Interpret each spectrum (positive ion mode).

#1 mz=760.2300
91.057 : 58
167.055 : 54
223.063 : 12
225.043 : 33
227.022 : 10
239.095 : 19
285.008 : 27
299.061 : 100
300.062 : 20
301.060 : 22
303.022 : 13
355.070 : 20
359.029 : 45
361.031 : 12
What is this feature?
Reads as siloxane background ion. (p = 0.95). Observed at 1462 s.

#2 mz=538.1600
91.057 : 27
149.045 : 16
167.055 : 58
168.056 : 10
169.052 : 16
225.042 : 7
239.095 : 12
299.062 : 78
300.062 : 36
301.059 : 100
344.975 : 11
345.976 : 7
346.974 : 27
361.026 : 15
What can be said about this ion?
Low-mass fragments fit 168.056 C10H6N3+, 149.045 C5H9O5+. Observed at 1449 s.

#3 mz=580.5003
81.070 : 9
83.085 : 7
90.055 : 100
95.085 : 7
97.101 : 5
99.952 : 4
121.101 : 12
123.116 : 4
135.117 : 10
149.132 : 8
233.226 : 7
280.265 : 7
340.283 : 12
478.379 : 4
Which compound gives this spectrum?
Low-mass fragments fit 149.132 C11H17+, 135.117 C10H15+, 121.101 C9H13+, 95.085 C7H11+, 90.055 C3H8NO2+, 83.085 C6H11+, 81.070 C6H9+. Observed at 1478 s.

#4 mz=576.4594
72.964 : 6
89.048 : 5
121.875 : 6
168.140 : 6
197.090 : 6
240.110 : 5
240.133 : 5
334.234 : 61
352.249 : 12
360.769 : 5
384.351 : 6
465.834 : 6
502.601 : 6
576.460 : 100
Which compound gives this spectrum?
[M+Na]+ of C33H63NO5; probably NAGly 15:0/16:0, CCCCCCCCCCCCCCC(=O)OC(CCCCCCCC)CCCCCCC(=O)NCC(=O)O or a near isomer. Likely class: Carboxylic acids and derivatives. A better scan would help confirm this. (p = 0.82). Observed at 1445 s.
Candidates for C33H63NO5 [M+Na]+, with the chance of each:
- 26% Topostin B-553, CCCCCCCCCCCCCC(CC(=O)NCC(=O)O)OC(=O)CCCCCCCCCCCC(C)C
- 24% NAGly 15:0/16:0, CCCCCCCCCCCCCCC(=O)OC(CCCCCCCC)CCCCCCC(=O)NCC(=O)O
- 7% CC(C)CCCCCCCCCCCC(=O)OC(CCCCCCCCCCC(C)C)CC(=O)NCC(=O)O
- 5% CC(C)CCCCCCCCCCCC(CC(=O)NCC(=O)O)OC(=O)CCCCCCCCCCC(C)C
- 38% other

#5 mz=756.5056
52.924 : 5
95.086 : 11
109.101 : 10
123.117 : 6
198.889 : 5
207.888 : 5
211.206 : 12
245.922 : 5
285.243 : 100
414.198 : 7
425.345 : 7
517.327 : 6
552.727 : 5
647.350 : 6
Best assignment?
Low-mass fragments fit 123.117 C9H15+, 109.101 C8H13+, 95.086 C7H11+. Observed at 1471 s.

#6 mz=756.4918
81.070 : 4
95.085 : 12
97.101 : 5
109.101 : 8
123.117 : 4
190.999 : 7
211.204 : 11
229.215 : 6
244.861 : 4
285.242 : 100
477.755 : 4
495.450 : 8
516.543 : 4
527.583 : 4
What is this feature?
Likely the lipid SQDG 28:0 (C37H70O12S, [M+NH4]+). A better scan would help confirm this. (p = 0.73). Observed at 1478 s.

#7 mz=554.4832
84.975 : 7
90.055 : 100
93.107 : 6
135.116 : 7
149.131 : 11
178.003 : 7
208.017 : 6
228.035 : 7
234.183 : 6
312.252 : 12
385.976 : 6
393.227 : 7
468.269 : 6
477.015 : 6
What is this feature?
Low-mass fragments fit 135.116 C10H15+, 90.055 C3H8NO2+. Observed at 1463 s.

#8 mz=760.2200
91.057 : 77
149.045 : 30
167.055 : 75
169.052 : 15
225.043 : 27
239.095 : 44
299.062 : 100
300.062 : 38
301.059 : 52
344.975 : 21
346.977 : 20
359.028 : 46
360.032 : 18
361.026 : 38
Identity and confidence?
Reads as siloxane background ion. (p = 0.95). Observed at 1440 s.

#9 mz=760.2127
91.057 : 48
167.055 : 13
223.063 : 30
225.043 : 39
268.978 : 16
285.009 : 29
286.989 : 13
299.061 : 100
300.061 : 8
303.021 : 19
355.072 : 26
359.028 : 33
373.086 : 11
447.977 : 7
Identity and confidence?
Reads as siloxane background ion. (p = 0.95). Observed at 1472 s.

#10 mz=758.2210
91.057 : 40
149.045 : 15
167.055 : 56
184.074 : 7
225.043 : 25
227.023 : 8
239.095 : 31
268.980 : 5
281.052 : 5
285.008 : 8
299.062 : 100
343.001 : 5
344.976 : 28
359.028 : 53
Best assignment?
Reads as siloxane background ion. (p = 0.95). Observed at 1459 s.

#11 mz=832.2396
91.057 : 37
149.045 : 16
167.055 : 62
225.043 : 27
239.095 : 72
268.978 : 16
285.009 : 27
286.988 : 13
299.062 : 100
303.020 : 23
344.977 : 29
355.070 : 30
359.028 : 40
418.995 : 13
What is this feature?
Reads as siloxane background ion. (p = 0.95). Observed at 1464 s.

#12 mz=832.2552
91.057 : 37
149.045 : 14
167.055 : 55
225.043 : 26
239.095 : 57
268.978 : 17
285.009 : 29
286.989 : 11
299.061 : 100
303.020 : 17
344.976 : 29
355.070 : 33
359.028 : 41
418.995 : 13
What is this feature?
Reads as siloxane background ion. (p = 0.95). Observed at 1463 s.

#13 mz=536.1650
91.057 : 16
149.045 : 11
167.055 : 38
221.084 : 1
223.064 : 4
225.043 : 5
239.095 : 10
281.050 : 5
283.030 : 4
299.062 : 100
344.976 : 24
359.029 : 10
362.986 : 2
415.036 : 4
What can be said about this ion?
Reads as siloxane background ion. (p = 0.95). Observed at 1446 s.

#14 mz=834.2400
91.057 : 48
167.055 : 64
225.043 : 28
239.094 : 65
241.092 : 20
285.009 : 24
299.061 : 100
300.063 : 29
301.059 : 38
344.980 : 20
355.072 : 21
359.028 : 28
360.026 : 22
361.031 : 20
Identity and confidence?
Reads as siloxane background ion. A better scan would help confirm this. (p = 0.93). Observed at 1464 s.

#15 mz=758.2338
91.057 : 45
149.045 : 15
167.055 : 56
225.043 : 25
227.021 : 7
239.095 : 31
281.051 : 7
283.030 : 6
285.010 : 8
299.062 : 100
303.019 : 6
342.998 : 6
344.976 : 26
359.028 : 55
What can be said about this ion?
Reads as siloxane background ion. (p = 0.95). Observed at 1441 s.

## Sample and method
Source given for the study: environmental samples
Acquired on: Q Exactive
Study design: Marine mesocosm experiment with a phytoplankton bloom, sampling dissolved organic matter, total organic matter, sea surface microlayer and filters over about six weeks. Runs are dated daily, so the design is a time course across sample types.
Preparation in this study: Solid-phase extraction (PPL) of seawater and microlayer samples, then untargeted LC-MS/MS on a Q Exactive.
Material: total organic matter
Extract: solid-phase extraction (PPL)
Setting: seaspray mesocosm
Study: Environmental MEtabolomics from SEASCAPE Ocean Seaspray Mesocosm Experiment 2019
